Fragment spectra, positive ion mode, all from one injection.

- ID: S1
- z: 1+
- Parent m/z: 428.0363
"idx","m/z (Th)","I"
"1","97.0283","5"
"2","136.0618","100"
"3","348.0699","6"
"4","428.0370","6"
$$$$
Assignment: Tentatively Adenosine 5'-diphosphate, Nc1ncnc2c1ncn2C1OC(COP(=O)(O)OP(=O)(O)O)C(O)C1O (C10H15N5O10P2, [M+H]+). Class: Purine nucleotides. Estimated probability 0.52. It comes off at 593 s. Energy setting: 40.
Chance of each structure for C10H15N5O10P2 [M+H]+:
  Adenosine 5'-diphosphate, Nc1ncnc2c1ncn2C1OC(COP(=O)(O)OP(=O)(O)O)C(O)C1O: 0.52
  Adenosine 3',5'-diphosphate, Nc1ncnc2c1ncn2C1OC(COP(=O)(O)O)C(OP(=O)(O)O)C1O: 0.05
  not listed: 0.43
Annotated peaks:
  97.0283 C5H5O2+
  136.0618 C5H6N5+
  348.0699 C10H15N5O7P+
  428.0370 C10H16N5O10P2+ (precursor)

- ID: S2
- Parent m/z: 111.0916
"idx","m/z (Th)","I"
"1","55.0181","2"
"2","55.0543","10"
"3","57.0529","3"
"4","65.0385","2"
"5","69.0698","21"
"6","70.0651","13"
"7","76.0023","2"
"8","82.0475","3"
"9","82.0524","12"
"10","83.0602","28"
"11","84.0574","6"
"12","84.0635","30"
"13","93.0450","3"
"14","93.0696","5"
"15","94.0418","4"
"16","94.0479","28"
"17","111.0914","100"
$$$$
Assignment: Ion formula C6H11N2+; adduct and structure open. Estimated probability 0.99. The spectrum may be mixed. It comes off at 581 s. Energy setting: 40.
Annotated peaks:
  55.0543 C4H7+
  65.0385 C5H5+
  69.0698 C5H9+
  70.0651 C4H8N+
  83.0602 C4H7N2+
  111.0914 C6H11N2+ (precursor)

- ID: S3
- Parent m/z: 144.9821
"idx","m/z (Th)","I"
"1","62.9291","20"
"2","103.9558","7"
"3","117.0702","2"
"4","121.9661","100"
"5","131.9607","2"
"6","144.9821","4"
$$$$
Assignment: Likely inorganic or metal-containing ion. Estimated probability 0.80. It comes off at 598 s. Energy setting: 40.

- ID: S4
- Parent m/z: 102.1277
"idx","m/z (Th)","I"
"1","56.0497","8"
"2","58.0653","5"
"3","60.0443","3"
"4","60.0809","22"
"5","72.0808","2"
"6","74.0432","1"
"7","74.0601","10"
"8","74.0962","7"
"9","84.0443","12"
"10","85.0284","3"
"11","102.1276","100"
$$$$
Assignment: Ion formula C6H16N+; adduct and structure open. It comes off at 586 s. Energy setting: 40.

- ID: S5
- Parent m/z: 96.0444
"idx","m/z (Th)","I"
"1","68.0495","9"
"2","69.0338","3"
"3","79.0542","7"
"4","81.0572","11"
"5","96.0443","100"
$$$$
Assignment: Likely formula C5H5NO ([M+H]+, ion C5H6NO+). It comes off at 584 s. Energy setting: 40.

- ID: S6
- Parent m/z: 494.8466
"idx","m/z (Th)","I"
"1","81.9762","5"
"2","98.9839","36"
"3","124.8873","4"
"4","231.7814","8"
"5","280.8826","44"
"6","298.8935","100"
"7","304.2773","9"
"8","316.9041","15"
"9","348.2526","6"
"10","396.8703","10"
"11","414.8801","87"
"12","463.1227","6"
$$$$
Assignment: Mass differences fit HPO3 to 414.8801, H3PO4 to 396.8703. Formula: undetermined. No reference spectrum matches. It comes off at 607 s. Energy setting: 40.

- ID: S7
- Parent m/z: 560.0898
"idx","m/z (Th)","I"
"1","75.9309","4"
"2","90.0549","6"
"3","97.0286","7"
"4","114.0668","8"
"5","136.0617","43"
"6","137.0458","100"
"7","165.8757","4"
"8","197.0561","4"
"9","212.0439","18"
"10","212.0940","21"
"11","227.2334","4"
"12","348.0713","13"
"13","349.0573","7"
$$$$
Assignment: By mass alone: 137.0458 C5H5N4O+, 136.0617 C5H6N5+, 97.0286 C5H5O2+, 90.0549 C3H8NO2+. Commonly read as 136.0617 (protonated adenine), though other structures fit. Candidate ion formulas, none certain: C23H22N5O8S2+ 0.08. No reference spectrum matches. It comes off at 591 s. Energy setting: 40.

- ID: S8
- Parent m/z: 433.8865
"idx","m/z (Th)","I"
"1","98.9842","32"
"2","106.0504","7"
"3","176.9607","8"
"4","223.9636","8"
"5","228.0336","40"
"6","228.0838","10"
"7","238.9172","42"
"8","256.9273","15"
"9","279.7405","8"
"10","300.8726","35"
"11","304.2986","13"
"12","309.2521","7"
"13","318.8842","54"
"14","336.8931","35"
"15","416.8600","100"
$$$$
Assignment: Likely inorganic or metal-containing ion. Estimated probability 0.80. It comes off at 604 s. Energy setting: 40.

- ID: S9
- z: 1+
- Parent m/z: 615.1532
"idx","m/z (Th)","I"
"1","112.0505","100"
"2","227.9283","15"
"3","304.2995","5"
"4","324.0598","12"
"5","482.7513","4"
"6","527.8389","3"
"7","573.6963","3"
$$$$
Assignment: Tentatively CMP-N-acetyl-beta-neuraminate, CC(=O)NC1C(O)CC(OP(=O)(O)OCC2OC(n3ccc(N)nc3=O)C(O)C2O)(C(=O)O)OC1C(O)C(O)CO (C20H31N4O16P, [M+H]+). Estimated probability 0.51. It comes off at 585 s. Energy setting: 40.
Chance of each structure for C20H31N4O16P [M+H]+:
  CMP-N-acetyl-beta-neuraminate, CC(=O)NC1C(O)CC(OP(=O)(O)OCC2OC(n3ccc(N)nc3=O)C(O)C2O)(C(=O)O)OC1C(O)C(O)CO: 0.51
  CC(=O)NC1C(O)CC(O)(C(=O)OC2C(COP(=O)(O)O)OC(n3ccc(N)nc3=O)C2O)OC1C(O)C(O)CO: 0.07
  Nc1ccn(C2OC(COP(=O)(O)OC3CC(O)C(NC(=O)CC(=O)O)C(C(O)C(O)CO)O3)C(O)C2O)c(=O)n1: 0.04
  CC(=O)NC1C(O)CC(O)(C(=O)O)OC1C(O)C(O)COP(=O)(O)OCC1OC(n2ccc(N)nc2=O)C(O)C1O: 0.03
  CC(=O)NC1C(O)CC(C(=O)OOP(=O)(O)OCC2OC(n3ccc(N)nc3=O)C(O)C2O)OC1C(O)C(O)CO: 0.03
  not listed: 0.32
Annotated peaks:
  112.0505 C4H6N3O+

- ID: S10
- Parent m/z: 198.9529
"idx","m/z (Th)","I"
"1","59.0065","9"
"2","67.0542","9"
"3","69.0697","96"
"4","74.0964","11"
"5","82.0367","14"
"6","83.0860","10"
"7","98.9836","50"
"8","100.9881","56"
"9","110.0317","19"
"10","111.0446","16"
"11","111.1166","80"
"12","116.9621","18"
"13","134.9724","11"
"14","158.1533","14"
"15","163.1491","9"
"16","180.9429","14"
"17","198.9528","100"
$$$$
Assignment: Ion formula CH6NaO6P2+; adduct and structure open. Another ion of the same compound would help confirm this. Some main peaks are unassigned, so the spectrum may be mixed. The spectrum may be mixed. It comes off at 605 s. Energy setting: 40.

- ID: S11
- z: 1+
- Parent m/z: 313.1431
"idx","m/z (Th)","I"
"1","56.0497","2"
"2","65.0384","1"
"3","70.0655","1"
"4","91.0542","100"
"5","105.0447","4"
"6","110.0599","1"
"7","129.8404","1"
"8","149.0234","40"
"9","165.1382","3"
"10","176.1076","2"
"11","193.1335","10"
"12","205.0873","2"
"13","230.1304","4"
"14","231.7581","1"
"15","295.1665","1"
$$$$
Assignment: [M+H]+ of C19H20O4; probably Benzyl butyl phthalate, CCCCOC(=O)c1ccccc1C(=O)OCc1ccccc1 or a near isomer. Class: Benzene and substituted derivatives. Estimated probability 0.85. It comes off at 590 s. Energy setting: 40.
Chance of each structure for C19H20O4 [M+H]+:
  Benzyl butyl phthalate, CCCCOC(=O)c1ccccc1C(=O)OCc1ccccc1: 0.85
  not listed: 0.15
Annotated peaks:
  91.0542 C7H7+
  149.0234 C8H5O3+

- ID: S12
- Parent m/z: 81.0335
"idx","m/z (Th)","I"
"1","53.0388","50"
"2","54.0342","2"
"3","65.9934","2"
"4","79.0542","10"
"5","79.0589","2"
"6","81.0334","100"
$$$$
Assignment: Best ion formula, uncertain: C5H5O+. Estimated probability 0.83. It comes off at 601 s. Energy setting: 40.
Chance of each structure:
  cyclopent-2-yn-1-one, O=C1C#CCC1 as [M+H]+: 0.07
  Furfuryl alcohol, OCc1ccco1 as [M+H-H2O]+: 0.04
  not listed: 0.89
Annotated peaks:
  53.0388 C4H5+
  81.0334 C5H5O+ (precursor)

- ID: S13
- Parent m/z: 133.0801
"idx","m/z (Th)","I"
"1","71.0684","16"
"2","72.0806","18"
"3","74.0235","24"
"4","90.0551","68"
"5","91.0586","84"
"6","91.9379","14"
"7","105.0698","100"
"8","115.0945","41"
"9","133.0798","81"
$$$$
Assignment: Ion formula C4H10N3O2+; adduct and structure open. The selected precursor is its M+1 isotope peak. It comes off at 588 s. Energy setting: 40.

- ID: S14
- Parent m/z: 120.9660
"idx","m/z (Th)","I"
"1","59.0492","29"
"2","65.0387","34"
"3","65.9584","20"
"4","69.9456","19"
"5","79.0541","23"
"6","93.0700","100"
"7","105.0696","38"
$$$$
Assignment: Formula: undetermined. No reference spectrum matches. It comes off at 606 s. Energy setting: 40.

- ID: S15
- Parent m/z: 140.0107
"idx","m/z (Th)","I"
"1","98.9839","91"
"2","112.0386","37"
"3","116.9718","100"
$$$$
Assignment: Best ion formula, uncertain: C2H7NO4P+. It comes off at 598 s. Energy setting: 40.

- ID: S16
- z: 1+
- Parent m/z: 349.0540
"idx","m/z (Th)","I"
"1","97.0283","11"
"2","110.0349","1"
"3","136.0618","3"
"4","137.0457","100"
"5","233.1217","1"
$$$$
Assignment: [M+H]+ of C10H13N4O8P, probably Inosine-5'-monophosphate, O=c1nc[nH]c2c1ncn2C1OC(COP(=O)(O)O)C(O)C1O. Class: Purine nucleotides. Estimated probability 0.88. It comes off at 599 s. Energy setting: 40.
Chance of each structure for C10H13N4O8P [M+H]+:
  Inosine-5'-monophosphate, O=c1nc[nH]c2c1ncn2C1OC(COP(=O)(O)O)C(O)C1O: 0.88
  not listed: 0.12
Annotated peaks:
  97.0283 C5H5O2+
  137.0457 C5H5N4O+ (*n1cnc2c(=O)nc[nH]c21)

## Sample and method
Instrument: Thermo Q Exactive HF-X Orbitrap
Study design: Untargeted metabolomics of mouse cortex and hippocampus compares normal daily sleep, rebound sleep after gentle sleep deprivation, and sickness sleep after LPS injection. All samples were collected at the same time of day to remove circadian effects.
Method: data-dependent MS/MS, positive mode
Run type: pooled QC
Sample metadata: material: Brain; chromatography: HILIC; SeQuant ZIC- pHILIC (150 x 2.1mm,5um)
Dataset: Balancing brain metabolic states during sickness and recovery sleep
